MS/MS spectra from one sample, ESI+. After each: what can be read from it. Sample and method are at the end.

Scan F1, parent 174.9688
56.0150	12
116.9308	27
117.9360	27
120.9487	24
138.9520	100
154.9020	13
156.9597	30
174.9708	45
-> Likely inorganic or metal-containing ion. A better scan would help confirm this. tR 104 s.

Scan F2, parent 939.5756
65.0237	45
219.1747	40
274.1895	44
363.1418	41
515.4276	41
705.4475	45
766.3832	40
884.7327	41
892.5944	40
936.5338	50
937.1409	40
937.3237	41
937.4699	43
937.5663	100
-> Tentative composition C56H86NaO6P2+. Another ion of the same compound would help confirm this. tR 498 s.

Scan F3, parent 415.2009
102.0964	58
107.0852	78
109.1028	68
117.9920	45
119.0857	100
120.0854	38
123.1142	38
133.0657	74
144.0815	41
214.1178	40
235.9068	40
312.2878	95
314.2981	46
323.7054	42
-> Tentative composition C26H27N2O3+. A better scan would help confirm this. Some main peaks are unassigned, so the spectrum may be mixed. tR 333 s.

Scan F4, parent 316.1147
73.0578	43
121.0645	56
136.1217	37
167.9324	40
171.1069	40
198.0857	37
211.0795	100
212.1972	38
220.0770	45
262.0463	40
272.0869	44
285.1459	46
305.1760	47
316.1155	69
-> Tentative composition C19H19NNaS+. Another ion of the same compound would help confirm this. Some main peaks are unassigned, so the spectrum may be mixed. tR 252 s.

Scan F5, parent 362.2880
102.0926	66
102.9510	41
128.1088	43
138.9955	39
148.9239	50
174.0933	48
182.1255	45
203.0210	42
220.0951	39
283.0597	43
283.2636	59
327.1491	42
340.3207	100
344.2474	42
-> Tentative composition C19H40NO5+. A better scan would help confirm this. Some main peaks are unassigned, so the spectrum may be mixed. tR 337 s.

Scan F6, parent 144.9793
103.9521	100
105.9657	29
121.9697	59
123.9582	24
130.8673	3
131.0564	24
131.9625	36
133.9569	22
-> Likely inorganic or metal-containing ion. tR 454 s.

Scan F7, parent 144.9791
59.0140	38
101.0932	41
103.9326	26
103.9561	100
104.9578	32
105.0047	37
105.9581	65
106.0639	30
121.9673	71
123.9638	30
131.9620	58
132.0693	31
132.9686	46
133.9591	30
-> Likely inorganic or metal-containing ion. A better scan would help confirm this. tR 526 s.

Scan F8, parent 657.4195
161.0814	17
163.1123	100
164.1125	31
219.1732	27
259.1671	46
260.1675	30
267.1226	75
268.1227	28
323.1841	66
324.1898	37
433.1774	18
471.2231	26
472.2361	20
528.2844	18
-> Tentative composition C31H57N6O9+. The call may need more than this one scan. tR 419 s.
Peak formulas, by exact mass: m/z 163.1123 C11H15O+; m/z 219.1732 C15H23O+; m/z 268.1227 C7H18N5O6+; m/z 471.2231 C19H31N6O8+ (loss of C12H26O); m/z 472.2361 C20H34N5O8+ (loss of C11H23NO); m/z 528.2844 C25H42N3O9+ (loss of C6H15N3)

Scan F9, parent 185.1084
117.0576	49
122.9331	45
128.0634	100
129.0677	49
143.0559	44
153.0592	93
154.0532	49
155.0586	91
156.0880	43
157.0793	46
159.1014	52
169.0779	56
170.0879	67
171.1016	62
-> Tentative composition C12H13N2+. A better scan would help confirm this. Some main peaks are unassigned, so the spectrum may be mixed. tR 510 s.

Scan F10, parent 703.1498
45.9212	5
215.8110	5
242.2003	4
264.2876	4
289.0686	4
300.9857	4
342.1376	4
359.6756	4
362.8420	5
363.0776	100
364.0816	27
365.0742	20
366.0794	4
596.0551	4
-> [2M+H]+ of C17H18ClNO3S; a weak lead is TPCK, Cc1ccc(S(=O)(=O)NC(Cc2ccccc2)C(=O)CCl)cc1 or something close to it. Another ion of the same compound would help confirm this. tR 318 s.

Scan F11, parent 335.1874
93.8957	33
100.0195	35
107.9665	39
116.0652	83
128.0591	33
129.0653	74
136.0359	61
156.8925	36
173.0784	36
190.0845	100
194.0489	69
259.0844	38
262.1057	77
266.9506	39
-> Tentative composition C18H24N4NaO+. Another ion of the same compound would help confirm this. tR 246 s.

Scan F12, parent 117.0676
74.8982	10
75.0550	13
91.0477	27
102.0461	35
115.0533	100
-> Tentative composition C7H10Na+. tR 287 s.

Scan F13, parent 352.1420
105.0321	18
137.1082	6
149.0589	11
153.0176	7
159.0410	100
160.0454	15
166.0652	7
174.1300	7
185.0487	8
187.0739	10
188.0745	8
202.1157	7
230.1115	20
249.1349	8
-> [M+Na]+ of C20H24ClNO; probably cloperastine, Clc1ccc(C(OCCN2CCCCC2)c2ccccc2)cc1 or a near isomer. Another ion of the same compound would help confirm this. tR 262 s.
Peak formulas, by exact mass: m/z 166.0652 C12H8N+ (loss of C8H16ClNaO)

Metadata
Mass spectrometer: maXis
Run type: standard
Extract: methanol
Dose: 10 µM
Data set: NIH Pharmacologically Active Library
